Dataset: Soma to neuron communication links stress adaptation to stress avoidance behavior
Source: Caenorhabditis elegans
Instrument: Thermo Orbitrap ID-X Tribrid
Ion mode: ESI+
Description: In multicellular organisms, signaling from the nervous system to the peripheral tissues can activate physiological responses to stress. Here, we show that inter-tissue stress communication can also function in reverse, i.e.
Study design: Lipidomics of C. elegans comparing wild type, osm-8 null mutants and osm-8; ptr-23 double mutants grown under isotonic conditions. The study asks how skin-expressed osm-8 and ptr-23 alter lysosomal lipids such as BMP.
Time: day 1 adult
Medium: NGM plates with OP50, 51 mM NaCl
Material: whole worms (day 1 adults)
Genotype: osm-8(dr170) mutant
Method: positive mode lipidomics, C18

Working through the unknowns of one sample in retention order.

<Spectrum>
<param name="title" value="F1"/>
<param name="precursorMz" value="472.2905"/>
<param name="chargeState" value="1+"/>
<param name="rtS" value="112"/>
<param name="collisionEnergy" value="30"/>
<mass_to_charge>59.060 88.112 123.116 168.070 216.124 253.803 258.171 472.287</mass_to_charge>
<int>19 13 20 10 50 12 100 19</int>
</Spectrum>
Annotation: By mass alone: 123.116 C9H15+, 88.112 C5H14N+, 59.060 C2H7N2+. No confident formula. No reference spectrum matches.

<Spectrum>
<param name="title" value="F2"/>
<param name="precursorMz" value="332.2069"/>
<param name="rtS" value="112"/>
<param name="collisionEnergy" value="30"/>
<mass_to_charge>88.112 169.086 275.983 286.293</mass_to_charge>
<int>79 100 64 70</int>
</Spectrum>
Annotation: Tentative composition C16H30NO6+. This scan alone may not settle the call. The spectrum may be mixed.
Fragment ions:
169.086: C9H13O3+ (loss of C7H17NO3)
88.112: C5H14N+

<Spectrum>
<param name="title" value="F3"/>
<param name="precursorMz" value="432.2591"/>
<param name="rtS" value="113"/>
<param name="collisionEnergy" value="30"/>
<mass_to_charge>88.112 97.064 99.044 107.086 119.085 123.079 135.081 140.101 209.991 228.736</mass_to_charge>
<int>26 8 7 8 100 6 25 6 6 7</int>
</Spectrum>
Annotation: By mass alone: 135.081 C9H11O+, 119.085 C9H11+, 107.086 C8H11+, 99.044 C5H7O2+, 97.064 C6H9O+, 88.112 C5H14N+. No confident formula. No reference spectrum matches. The spectrum may be mixed.

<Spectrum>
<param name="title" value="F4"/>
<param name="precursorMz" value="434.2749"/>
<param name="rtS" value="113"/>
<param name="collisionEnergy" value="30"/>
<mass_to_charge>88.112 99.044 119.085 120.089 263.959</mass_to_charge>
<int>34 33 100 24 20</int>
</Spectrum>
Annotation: By mass alone: 119.085 C9H11+, 99.044 C5H7O2+, 88.112 C5H14N+. No confident formula. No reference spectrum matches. The spectrum may be mixed.

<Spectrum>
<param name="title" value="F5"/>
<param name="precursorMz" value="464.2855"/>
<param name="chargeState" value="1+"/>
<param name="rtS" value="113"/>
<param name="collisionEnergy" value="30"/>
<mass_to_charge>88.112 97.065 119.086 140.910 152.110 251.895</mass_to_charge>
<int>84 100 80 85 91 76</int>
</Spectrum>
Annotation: Tentative composition C22H42NO9+. Another ion of the same compound would help confirm this. The spectrum may be mixed.

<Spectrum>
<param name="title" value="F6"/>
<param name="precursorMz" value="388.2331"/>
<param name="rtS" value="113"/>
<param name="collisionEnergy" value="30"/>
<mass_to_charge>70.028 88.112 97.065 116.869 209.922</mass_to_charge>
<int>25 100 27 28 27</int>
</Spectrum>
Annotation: By mass alone: 97.065 C6H9O+, 88.112 C5H14N+, 70.028 C3H4NO+. No confident formula. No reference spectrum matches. The spectrum may be mixed.

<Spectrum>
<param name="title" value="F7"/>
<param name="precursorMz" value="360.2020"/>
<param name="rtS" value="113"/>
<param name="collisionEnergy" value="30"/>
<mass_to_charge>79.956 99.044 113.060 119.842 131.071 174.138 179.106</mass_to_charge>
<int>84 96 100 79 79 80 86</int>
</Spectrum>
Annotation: Tentative composition C17H30NO7+. Another ion of the same compound would help confirm this. The spectrum may be mixed.

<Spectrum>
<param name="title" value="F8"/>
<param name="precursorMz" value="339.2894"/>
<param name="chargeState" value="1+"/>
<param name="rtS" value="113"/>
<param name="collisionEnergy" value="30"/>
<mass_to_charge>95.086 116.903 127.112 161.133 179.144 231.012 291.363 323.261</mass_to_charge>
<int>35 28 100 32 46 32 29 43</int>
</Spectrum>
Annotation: Tentative composition C21H39O3+. Possibly formed in the source. The spectrum may be mixed.
